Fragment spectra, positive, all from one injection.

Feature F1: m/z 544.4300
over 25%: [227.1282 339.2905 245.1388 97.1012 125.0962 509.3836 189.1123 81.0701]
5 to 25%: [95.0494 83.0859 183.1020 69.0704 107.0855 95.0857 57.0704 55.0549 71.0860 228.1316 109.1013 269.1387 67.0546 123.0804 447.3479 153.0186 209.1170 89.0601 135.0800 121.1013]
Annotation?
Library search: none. No formula scored well. Fragments with one fitting formula: 121.1013 C9H13+, 109.1013 C8H13+, 107.0855 C8H11+, 97.1012 C7H13+, 95.0857 C7H11+, 89.0601 C4H9O2+, 83.0859 C6H11+, 81.0701 C6H9+, 71.0860 C5H11+, 69.0704 C5H9+, 67.0546 C5H7+, 57.0704 C4H9+, 55.0549 C4H7+. Retention 317 s.

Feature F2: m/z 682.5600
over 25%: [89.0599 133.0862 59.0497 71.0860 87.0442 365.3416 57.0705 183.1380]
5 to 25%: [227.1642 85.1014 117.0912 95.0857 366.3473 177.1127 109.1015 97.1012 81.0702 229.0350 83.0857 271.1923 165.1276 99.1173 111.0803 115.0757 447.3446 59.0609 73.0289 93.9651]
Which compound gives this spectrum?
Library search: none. No formula scored well. Fragments with one fitting formula: 115.0757 C6H11O2+, 109.1015 C8H13+, 99.1173 C7H15+, 97.1012 C7H13+, 95.0857 C7H11+, 89.0599 C4H9O2+, 87.0442 C4H7O2+, 85.1014 C6H13+, 83.0857 C6H11+, 81.0702 C6H9+, 73.0289 C3H5O2+, 71.0860 C5H11+, 59.0609 C2H7N2+, 59.0497 C3H7O+, 57.0705 C4H9+. Retention 323 s.

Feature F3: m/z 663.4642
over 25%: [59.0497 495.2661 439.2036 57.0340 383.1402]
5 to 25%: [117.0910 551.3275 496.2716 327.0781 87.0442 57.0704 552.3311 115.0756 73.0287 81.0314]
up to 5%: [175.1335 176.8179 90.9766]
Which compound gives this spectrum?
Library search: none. No formula scored well. Fragments with one fitting formula: 87.0442 C4H7O2+, 73.0287 C3H5O2+, 59.0497 C3H7O+, 57.0704 C4H9+, 57.0340 C3H5O+. Retention 411 s.

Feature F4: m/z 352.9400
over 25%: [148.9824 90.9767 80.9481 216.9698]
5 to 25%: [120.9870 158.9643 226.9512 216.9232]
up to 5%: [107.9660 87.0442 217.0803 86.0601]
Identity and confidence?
Ion formula probably C10H7Cl2N2O6S+. Retention 445 s.

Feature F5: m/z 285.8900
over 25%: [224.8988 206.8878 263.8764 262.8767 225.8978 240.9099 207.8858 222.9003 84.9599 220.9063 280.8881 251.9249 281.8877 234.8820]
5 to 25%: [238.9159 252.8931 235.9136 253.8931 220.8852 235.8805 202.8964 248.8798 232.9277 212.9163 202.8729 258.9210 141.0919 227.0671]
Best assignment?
Likely inorganic or metal-containing ion. Estimated probability 0.80. Retention 468 s.

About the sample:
Sample origin: Homo sapiens
MS platform: Q Exactive
Extract: ethanol-water (9:1)
Method: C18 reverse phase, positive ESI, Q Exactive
Time: day 4
Material: oral cavity swab
